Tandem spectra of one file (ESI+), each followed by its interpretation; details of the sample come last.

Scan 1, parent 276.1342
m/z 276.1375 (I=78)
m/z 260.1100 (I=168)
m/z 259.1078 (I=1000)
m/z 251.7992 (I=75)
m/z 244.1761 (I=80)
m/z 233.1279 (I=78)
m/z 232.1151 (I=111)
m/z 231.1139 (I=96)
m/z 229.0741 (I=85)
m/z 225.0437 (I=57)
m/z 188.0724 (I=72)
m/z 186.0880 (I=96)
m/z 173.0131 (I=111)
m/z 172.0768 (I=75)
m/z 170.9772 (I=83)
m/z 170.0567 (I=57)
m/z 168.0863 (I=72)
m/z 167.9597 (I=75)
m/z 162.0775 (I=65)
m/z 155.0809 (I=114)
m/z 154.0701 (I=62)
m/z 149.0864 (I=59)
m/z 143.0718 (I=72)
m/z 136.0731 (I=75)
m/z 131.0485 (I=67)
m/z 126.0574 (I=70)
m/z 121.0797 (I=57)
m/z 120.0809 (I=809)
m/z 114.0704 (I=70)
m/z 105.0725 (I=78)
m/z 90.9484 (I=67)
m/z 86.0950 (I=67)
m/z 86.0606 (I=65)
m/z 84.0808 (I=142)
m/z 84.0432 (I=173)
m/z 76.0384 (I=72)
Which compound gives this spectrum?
Ion C14H18N3O3+, likely [M+H]+ of C14H17N3O3; structure open. Estimated probability 0.85. Eluted at 71 s.
Annotated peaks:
76.0384 C2H6NO2+
84.0432 C4H6NO+ (C10H12N2O2 lost)
84.0808 C5H10N+ (C9H8N2O3 lost)
86.0606 C4H8NO+ (C10H10N2O2 lost)
86.0950 C5H12N+ (C9H6N2O3 lost)
120.0809 C8H10N+ (C6H8N2O3 lost)
131.0485 C9H7O+ (C5H11N3O2 lost)
155.0809 C7H11N2O2+ (C7H7NO lost)
170.0567 C6H8N3O3+ (C8H10 lost)
186.0880 C7H12N3O3+ (C7H6 lost)
231.1139 C13H15N2O2+ (CH3NO lost)
233.1279 C13H17N2O2+ (HNCO lost)
259.1078 C14H15N2O3+ (NH3 lost)

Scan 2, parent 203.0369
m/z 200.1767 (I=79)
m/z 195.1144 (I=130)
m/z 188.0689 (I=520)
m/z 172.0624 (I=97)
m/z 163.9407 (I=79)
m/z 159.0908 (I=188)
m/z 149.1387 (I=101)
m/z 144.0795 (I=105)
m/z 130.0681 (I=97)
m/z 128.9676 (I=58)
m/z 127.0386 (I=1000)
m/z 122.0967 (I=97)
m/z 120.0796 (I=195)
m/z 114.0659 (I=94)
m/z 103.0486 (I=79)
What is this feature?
Not annotated. Eluted at 72 s.

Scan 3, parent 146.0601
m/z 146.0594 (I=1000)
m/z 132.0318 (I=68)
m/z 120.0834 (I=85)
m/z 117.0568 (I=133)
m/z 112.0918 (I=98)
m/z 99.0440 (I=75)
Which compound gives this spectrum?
Composition C9H8NO+; not identified further. Eluted at 72 s.

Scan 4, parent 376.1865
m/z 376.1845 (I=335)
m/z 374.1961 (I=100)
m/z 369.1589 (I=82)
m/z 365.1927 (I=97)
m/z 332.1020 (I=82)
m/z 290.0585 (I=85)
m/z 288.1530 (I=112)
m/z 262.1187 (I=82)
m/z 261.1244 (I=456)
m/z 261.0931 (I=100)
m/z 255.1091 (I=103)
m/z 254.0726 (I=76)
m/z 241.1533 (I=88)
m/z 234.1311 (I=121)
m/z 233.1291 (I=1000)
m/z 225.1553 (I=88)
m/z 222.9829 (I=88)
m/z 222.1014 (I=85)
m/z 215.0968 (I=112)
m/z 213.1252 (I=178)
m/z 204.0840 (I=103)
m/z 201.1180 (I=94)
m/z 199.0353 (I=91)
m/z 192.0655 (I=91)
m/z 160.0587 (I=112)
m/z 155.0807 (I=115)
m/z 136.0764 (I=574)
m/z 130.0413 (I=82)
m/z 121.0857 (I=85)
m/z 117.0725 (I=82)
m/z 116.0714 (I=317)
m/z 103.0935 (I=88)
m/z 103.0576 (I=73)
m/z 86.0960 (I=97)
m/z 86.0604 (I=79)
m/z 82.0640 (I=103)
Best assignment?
Tentative composition C19H26N3O5+. Estimated probability 0.60. Eluted at 72 s.
Possible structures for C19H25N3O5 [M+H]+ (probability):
Tyr-Pro-Pro, NC(Cc1ccc(O)cc1)C(=O)N1CCCC1C(=O)N1CCCC1C(=O)O (20%)
Pro-Tyr-Pro, O=C(NC(Cc1ccc(O)cc1)C(=O)N1CCCC1C(=O)O)C1CCCN1 (18%)
none of these (62%)
Annotated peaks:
82.0640 C5H8N+
86.0604 C4H8NO+
86.0960 C5H12N+
116.0714 C5H10NO2+
121.0857 C5H13O3+
136.0764 C8H10NO+
155.0807 C7H11N2O2+
192.0655 C10H10NO3+ (C9H16N2O2 lost)
199.0353 C7H7N2O5+ (C12H19N lost)
233.1291 C13H17N2O2+ (C6H9NO3 lost)
241.1533 C12H21N2O3+ (C7H5NO2 lost)
255.1091 C12H17NO5+•
261.1244 C14H17N2O3+ (C5H9NO2 lost)
262.1187 C13H16N3O3+ (C6H10O2 lost)
288.1530 C12H22N3O5+ (C7H4 lost)
376.1845 precursor

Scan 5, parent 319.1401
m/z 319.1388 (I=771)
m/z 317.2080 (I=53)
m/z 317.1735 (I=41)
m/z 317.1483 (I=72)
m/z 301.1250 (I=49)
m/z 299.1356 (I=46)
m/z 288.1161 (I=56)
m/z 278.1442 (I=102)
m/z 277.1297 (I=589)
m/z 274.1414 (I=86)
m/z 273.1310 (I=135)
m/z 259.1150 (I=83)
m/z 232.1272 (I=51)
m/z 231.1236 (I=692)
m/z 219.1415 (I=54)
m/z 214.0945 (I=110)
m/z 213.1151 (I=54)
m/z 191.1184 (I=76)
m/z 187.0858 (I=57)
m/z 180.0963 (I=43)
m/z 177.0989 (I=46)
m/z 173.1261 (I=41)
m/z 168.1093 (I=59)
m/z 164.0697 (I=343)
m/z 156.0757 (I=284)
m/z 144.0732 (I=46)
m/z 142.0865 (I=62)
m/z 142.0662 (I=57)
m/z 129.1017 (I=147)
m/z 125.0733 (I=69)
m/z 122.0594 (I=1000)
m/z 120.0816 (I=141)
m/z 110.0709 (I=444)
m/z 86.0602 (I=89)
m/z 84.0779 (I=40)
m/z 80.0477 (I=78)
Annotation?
Ion C15H19N4O4+, likely [M+H]+ of C15H18N4O4; structure open. Estimated probability 0.87. Eluted at 73 s.
Possible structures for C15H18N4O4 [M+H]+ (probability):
CC(=O)c1cccn1CCC(=O)NC(Cc1cnc[nH]1)C(=O)O (in silico) (17%)
none of these (83%)
Annotated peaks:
86.0602 C4H8NO+
110.0709 C5H8N3+
120.0816 C8H10N+ (C7H9N3O4 lost)
122.0594 C7H8NO+ (C8H11N3O3 lost)
129.1017 C6H13N2O+ (C9H6N2O3 lost)
142.0865 C7H12NO2+ (C8H7N3O2 lost)
156.0757 C6H10N3O2+ (C9H9NO2 lost)
164.0697 C9H10NO2+ (C6H9N3O2 lost)
180.0963 C5H14N3O4+ (C10H5N lost)
187.0858 C11H11N2O+ (C4H8N2O3 lost)
191.1184 C11H15N2O+ (C4H4N2O3 lost)
214.0945 C9H14N2O4+•
231.1236 C12H15N4O+ (C3H4O3 lost)
277.1297 C13H17N4O3+ (C2H2O lost)
319.1388 precursor

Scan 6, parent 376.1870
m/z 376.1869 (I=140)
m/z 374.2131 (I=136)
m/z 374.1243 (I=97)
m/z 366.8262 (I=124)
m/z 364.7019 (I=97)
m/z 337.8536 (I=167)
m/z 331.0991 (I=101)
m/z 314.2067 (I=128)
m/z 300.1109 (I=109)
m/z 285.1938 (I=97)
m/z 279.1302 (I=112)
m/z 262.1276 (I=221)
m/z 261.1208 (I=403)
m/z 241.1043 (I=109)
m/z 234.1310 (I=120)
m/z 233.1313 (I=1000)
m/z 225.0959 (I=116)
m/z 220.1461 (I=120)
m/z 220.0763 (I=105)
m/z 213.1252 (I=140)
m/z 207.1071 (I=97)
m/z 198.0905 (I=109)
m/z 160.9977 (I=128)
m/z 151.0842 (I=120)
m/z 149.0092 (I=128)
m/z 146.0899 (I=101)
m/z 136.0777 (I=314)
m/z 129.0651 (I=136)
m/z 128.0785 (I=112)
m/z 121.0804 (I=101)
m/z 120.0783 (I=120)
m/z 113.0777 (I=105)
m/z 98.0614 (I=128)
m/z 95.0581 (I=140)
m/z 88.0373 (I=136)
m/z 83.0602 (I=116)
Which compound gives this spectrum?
Tentative composition C19H26N3O5+. Estimated probability 0.58. Eluted at 73 s.
Possible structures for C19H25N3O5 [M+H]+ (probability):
Tyr-Pro-Pro, NC(Cc1ccc(O)cc1)C(=O)N1CCCC1C(=O)N1CCCC1C(=O)O (14%)
Pro-Tyr-Pro, O=C(NC(Cc1ccc(O)cc1)C(=O)N1CCCC1C(=O)O)C1CCCN1 (11%)
none of these (75%)
Annotated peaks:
83.0602 C4H7N2+
129.0651 C5H9N2O2+
198.0905 C13H12NO+ (C6H14N2O4 lost)
220.1461 C14H20O2+•
233.1313 C18H17+ (CH9N3O5 lost)
241.1043 C10H15N3O4+•
261.1208 C14H17N2O3+ (C5H9NO2 lost)
285.1938 C18H25N2O+ (CHNO4 lost)
300.1109 C16H16N2O4+•
376.1869 precursor

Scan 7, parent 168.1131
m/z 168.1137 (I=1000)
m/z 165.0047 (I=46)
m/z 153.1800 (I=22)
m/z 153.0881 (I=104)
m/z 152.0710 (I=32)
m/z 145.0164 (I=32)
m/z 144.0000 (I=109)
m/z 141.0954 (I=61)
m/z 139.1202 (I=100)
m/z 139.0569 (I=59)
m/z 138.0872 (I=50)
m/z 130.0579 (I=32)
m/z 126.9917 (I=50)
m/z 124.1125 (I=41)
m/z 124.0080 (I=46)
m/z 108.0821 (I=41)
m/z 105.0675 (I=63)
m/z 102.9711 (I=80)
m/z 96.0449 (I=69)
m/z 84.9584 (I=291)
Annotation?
Composition C8H14N3O+; not identified further. This scan alone may not settle the call. Eluted at 74 s.

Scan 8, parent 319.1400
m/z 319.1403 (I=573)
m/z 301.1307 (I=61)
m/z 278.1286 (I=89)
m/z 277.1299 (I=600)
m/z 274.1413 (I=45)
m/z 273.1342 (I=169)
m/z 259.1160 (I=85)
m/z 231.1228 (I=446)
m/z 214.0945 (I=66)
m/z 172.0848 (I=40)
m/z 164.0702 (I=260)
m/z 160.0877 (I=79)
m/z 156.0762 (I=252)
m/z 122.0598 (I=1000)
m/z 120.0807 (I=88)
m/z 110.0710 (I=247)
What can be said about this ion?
Ion C15H19N4O4+, likely [M+H]+ of C15H18N4O4; structure open. Likely class: Carboxylic acids and derivatives. Estimated probability 0.89. Eluted at 75 s.
Possible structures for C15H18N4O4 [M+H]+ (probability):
CC(=O)c1cccn1CCC(=O)NC(Cc1cnc[nH]1)C(=O)O (in silico) (17%)
none of these (83%)
Annotated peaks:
110.0710 C5H8N3+
120.0807 C8H10N+ (C7H9N3O4 lost)
122.0598 C7H8NO+ (C8H11N3O3 lost)
156.0762 C6H10N3O2+ (C9H9NO2 lost)
164.0702 C9H10NO2+ (C6H9N3O2 lost)
231.1228 C12H15N4O+ (C3H4O3 lost)
273.1342 C14H17N4O2+ (CH2O2 lost)
277.1299 C13H17N4O3+ (C2H2O lost)
301.1307 C15H17N4O3+ (H2O lost)
319.1403 precursor

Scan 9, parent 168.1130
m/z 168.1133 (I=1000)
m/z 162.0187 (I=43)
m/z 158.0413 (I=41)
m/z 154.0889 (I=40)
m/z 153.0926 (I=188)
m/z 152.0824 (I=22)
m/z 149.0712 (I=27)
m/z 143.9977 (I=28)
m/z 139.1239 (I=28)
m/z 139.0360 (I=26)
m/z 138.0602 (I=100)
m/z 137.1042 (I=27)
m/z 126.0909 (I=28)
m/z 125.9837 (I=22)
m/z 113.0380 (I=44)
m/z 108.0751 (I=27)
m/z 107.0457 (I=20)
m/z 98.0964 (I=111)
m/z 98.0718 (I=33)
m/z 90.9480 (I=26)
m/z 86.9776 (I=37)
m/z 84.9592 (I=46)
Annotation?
Composition C8H14N3O+; not identified further. This scan alone may not settle the call. Eluted at 75 s.

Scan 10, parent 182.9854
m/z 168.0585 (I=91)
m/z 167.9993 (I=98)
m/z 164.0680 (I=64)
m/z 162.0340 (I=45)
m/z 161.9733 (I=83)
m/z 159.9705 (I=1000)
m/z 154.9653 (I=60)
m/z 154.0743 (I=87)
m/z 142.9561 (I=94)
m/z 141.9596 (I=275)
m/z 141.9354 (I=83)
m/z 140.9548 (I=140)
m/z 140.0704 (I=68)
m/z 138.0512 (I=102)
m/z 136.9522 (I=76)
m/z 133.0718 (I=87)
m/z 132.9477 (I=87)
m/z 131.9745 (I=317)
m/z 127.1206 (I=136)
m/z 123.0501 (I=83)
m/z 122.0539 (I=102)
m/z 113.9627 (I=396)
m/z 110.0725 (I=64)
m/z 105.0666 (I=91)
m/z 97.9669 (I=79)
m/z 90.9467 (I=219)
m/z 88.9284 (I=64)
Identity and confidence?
Reads as inorganic or metal-containing ion. This scan alone may not settle the call. Estimated probability 0.78. Eluted at 75 s.

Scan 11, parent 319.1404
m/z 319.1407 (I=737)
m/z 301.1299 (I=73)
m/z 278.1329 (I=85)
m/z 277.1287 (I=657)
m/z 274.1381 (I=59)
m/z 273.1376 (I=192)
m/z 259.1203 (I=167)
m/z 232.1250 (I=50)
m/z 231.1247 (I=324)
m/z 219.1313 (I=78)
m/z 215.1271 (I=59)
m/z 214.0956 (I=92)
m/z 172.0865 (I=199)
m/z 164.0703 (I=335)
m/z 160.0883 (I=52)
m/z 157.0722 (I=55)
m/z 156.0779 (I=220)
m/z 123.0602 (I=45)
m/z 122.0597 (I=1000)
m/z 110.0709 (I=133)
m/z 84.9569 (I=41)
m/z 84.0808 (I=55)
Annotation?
Ion C15H19N4O4+, likely [M+H]+ of C15H18N4O4; structure open. Estimated probability 0.89. Eluted at 76 s.
Possible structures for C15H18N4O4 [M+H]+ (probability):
CC(=O)c1cccn1CCC(=O)NC(Cc1cnc[nH]1)C(=O)O (in silico) (17%)
none of these (83%)
Annotated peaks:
84.0808 C5H10N+
110.0709 C5H8N3+
122.0597 C7H8NO+ (C8H11N3O3 lost)
157.0722 C5H9N4O2+ (C10H10O2 lost)
164.0703 C9H10NO2+ (C6H9N3O2 lost)
172.0865 C10H10N3+ (C5H9NO4 lost)
214.0956 C12H12N3O+ (C3H7NO3 lost)
277.1287 C13H17N4O3+ (C2H2O lost)
301.1299 C15H17N4O3+ (H2O lost)
319.1407 precursor

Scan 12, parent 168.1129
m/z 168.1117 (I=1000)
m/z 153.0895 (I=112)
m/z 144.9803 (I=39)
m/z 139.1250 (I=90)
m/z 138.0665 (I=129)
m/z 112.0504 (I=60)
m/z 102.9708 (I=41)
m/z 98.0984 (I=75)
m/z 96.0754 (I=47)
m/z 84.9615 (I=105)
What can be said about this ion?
Ion C8H14N3O+, likely [M+H]+ of C8H13N3O; structure open. Eluted at 76 s.

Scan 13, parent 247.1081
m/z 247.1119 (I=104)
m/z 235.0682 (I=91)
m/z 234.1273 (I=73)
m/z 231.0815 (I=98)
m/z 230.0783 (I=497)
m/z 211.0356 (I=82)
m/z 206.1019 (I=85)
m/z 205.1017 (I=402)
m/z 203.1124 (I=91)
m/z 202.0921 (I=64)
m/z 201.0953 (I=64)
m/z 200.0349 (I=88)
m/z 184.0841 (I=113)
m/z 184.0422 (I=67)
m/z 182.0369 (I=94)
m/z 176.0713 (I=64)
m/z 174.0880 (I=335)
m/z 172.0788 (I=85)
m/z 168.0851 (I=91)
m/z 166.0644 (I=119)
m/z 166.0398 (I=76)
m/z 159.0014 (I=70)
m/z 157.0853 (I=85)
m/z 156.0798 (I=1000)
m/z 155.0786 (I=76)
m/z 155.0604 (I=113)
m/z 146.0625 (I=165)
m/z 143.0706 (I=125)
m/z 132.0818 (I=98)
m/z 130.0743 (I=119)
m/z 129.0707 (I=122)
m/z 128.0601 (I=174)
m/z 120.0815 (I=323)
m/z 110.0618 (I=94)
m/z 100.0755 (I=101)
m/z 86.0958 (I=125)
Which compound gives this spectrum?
Ion C13H15N2O3+, likely [M+H]+ of C13H14N2O3; structure open. Estimated probability 0.81. Eluted at 77 s.
Possible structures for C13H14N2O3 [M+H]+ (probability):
Hyrtioreticulin C, CC1NC(C(=O)O)Cc2c[nH]c3ccc(O)c1c23 (9%)
NC1CCc2cccc3c2N(C1=O)C(C(=O)O)C3 (4%)
O=C(O)C1Cc2c([nH]c3ccccc23)C(CO)N1 (3%)
none of these (84%)
Annotated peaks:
100.0755 C5H10NO+ (C8H5NO2 lost)
120.0815 C8H10N+ (C5H5NO3 lost)
129.0707 C10H9+ (C3H6N2O3 lost)
143.0706 C7H11O3+ (C6H4N2 lost)
155.0604 C10H7N2+ (C3H8O3 lost)
156.0798 C11H10N+ (C2H5NO3 lost)
166.0644 C12H8N+ (CH7NO3 lost)
176.0713 C10H10NO2+ (C3H5NO lost)
184.0841 C8H12N2O3+•

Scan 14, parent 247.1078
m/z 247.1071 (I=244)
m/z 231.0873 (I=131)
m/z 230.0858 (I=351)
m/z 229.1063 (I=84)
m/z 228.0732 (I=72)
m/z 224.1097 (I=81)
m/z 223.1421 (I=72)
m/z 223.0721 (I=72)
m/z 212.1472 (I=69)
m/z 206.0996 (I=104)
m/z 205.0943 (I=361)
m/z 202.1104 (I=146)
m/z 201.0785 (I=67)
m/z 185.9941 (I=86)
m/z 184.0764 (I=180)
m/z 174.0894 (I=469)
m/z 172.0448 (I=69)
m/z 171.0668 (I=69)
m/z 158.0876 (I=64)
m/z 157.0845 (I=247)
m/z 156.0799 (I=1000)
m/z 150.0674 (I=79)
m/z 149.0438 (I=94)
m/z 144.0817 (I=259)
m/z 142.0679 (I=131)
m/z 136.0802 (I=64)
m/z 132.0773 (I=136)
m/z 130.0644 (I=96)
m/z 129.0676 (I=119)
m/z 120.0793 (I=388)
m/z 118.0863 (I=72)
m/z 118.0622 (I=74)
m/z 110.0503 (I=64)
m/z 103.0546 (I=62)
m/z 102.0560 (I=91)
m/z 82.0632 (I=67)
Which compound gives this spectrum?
Ion C13H15N2O3+, likely [M+H]+ of C13H14N2O3; structure open. Eluted at 77 s.

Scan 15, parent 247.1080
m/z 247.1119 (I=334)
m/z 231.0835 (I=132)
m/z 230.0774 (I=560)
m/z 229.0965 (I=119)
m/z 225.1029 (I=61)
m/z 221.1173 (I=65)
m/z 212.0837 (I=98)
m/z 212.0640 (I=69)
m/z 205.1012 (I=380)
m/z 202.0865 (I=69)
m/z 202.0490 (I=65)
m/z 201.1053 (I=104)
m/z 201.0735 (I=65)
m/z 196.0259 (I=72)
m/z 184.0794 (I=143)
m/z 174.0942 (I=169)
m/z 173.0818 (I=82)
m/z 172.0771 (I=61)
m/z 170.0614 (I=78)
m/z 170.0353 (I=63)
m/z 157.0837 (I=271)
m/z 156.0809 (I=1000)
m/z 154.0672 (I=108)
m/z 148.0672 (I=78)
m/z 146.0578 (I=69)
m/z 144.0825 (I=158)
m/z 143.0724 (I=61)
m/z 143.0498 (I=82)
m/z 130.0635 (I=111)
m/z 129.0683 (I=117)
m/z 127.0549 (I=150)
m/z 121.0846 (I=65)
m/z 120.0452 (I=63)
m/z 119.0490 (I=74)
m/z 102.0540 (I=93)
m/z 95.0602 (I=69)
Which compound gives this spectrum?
Ion C13H15N2O3+, likely [M+H]+ of C13H14N2O3; structure open. Eluted at 78 s.

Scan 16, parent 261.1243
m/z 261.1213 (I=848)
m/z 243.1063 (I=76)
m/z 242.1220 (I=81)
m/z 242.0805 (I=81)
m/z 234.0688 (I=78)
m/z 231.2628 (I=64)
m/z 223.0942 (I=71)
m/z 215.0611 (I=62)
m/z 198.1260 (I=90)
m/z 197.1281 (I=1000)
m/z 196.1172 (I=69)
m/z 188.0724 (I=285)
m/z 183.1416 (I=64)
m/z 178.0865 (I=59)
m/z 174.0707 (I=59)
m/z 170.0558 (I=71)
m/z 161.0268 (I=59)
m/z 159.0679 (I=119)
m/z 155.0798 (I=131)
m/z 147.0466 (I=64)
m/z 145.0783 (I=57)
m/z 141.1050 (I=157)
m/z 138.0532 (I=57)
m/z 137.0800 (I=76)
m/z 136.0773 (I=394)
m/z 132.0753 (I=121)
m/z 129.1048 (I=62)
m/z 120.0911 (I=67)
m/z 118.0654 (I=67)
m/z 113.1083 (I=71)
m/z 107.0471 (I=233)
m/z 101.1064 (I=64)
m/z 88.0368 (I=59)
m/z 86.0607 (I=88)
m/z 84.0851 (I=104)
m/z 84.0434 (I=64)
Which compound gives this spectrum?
Tentative composition C14H17N2O3+. Eluted at 79 s.

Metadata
Organism listed for the study: Homo sapiens
Instrument: maXis
Study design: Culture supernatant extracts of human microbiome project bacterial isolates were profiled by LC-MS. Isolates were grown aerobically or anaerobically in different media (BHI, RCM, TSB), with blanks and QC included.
This injection: extract: SPE, 100% methanol elution; material: culture supernatant; strain: Prevotella veroralis F0319; method: C18 reverse phase, positive ESI, maXis Impact HD; medium: reinforced clostridial medium; setting: anaerobic
Title: HMP cultures full set
Repository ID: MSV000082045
